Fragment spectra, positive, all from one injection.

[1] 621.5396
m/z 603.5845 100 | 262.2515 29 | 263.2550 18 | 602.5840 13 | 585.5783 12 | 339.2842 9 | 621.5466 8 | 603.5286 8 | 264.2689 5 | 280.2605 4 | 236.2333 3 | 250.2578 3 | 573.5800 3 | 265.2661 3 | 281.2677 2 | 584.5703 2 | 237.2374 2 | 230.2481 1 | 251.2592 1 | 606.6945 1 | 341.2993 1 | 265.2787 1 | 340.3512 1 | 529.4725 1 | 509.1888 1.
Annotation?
Ion formula probably C39H73O5+. Some main peaks are unassigned, so the spectrum may be mixed. Retention 488 s.

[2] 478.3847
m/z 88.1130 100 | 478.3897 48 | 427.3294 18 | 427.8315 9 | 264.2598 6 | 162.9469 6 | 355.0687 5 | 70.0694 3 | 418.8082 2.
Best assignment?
Ion formula probably C29H52NO4+. A better scan would help confirm this. Estimated probability 0.81. Retention 490 s.
Annotated peaks: 88.1130 C5H14N+ | 478.3897 C29H52NO4+ precursor

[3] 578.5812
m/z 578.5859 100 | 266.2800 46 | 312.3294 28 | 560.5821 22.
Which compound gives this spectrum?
Ion formula probably C38H76NO2+. A better scan would help confirm this. Retention 490 s.

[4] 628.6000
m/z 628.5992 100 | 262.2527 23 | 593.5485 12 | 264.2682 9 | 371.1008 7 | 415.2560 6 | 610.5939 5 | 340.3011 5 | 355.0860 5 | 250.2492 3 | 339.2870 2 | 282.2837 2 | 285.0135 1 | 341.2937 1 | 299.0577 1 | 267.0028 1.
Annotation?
Composition C42H78NO2+; not identified further. A better scan would help confirm this. Estimated probability 0.90. Retention 490 s.
Annotated peaks: 262.2527 C18H32N+ | 264.2682 C18H34N+ | 340.3011 C24H38N+ | 610.5939 C42H76NO+ | 628.5992 C42H78NO2+ precursor

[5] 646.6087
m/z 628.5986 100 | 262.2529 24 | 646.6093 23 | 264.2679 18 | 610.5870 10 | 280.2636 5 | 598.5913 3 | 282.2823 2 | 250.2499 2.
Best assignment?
Composition C42H80NO3+; not identified further. A better scan would help confirm this. Retention 491 s.

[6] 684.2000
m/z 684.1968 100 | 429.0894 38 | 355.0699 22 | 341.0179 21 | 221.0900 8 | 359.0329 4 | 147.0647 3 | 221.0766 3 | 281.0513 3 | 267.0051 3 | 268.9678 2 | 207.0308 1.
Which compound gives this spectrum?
Reads as siloxane background ion. Estimated probability 0.95. Retention 491 s.

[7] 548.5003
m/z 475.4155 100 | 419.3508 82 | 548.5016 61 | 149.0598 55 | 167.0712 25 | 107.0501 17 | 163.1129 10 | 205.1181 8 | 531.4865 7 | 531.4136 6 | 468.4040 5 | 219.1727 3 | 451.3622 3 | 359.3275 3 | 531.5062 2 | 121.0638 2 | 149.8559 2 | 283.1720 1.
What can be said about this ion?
Tentatively Irganox 1076, CCCCCCCCCCCCCCCCCCOC(=O)CCc1cc(C(C)(C)C)c(O)c(C(C)(C)C)c1 or a related isomer (C35H62O3, [M+NH4]+). Estimated probability 0.62. Retention 495 s.
Annotated peaks: 107.0501 C7H7O+ | 149.0598 C9H9O2+ | 163.1129 C11H15O+ | 167.0712 C9H11O3+ | 419.3508 C27H47O3+ | 475.4155 C31H55O3+ | 548.5016 C35H66NO3+ precursor
Possible structures for C35H62O3 [M+NH4]+ (probability): 0.62 Irganox 1076, CCCCCCCCCCCCCCCCCCOC(=O)CCc1cc(C(C)(C)C)c(O)c(C(C)(C)C)c1 | 0.03 octadecyl 3-(2,3-ditert-butyl-4-hydroxyphenyl)propanoate, CCCCCCCCCCCCCCCCCCOC(=O)CCc1ccc(O)c(C(C)(C)C)c1C(C)(C)C | 0.35 something else

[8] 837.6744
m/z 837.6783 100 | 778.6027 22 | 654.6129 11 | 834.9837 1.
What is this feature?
Ion formula probably C47H95N2NaO6P+. A better scan would help confirm this. Retention 496 s.

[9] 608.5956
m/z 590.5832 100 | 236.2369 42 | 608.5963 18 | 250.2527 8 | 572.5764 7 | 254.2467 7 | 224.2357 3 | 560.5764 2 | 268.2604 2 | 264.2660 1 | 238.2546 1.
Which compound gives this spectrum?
Composition C39H78NO3+; not identified further. Retention 501 s.

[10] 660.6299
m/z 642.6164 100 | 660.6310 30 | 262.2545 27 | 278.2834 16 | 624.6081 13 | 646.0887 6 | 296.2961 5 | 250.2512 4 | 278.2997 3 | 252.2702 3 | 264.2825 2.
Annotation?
Tentatively the lipid Cer 43:3;O2 (C43H81NO3, [M+H]+). Estimated probability 0.63. Retention 502 s.
Annotated peaks: 262.2545 C18H32N+ | 278.2834 C19H36N+ | 296.2961 C19H38NO+ | 624.6081 C43H78NO+ | 642.6164 C43H80NO2+ | 660.6310 C43H82NO3+ precursor

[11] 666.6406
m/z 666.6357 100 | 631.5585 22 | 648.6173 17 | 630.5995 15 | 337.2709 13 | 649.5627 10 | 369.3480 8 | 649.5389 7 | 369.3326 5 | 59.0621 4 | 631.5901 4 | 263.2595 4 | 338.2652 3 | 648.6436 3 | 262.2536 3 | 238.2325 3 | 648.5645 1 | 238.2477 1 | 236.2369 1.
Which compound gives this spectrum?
Ion formula probably C42H84NO4+. A better scan would help confirm this. Retention 503 s.

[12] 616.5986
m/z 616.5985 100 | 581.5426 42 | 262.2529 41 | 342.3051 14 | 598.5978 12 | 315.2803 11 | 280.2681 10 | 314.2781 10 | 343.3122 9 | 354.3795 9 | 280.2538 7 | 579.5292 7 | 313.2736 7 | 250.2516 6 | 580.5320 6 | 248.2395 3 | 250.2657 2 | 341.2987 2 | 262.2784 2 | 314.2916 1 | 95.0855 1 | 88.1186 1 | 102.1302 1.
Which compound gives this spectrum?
Ion formula probably C41H78NO2+. A better scan would help confirm this. Retention 505 s.

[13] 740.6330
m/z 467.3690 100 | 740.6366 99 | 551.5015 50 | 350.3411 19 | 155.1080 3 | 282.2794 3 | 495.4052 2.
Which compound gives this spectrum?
Ion formula probably C44H86NO7+. A better scan would help confirm this. Retention 506 s.

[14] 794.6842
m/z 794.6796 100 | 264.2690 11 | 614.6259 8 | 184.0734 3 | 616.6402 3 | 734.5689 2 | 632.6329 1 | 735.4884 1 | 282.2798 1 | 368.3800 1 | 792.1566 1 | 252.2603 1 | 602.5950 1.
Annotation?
Losses from the precursor: C6H10O5 to 632.6329, C6H12O6 to 614.6259. No confident formula. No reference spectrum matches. Retention 506 s.

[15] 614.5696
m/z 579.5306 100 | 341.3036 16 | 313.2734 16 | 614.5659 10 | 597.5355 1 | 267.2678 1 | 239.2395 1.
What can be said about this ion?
Composition C37H76NO5+; not identified further. A better scan would help confirm this. Retention 508 s.

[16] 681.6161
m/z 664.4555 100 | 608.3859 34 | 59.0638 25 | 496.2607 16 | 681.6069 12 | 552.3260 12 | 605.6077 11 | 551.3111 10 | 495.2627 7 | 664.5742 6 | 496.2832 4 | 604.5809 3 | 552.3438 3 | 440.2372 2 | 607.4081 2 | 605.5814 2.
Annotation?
Ion formula probably C41H81N2O5+. This ion alone may not settle the call. Retention 511 s.

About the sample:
Organism: Homo sapiens
Run details: clinical group: metabolic syndrome; material: plasma; time: visit 4
Study: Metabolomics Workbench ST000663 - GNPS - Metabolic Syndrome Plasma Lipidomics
Keywords: Metabolomics Workbench, ST000663, MS analysis
Repository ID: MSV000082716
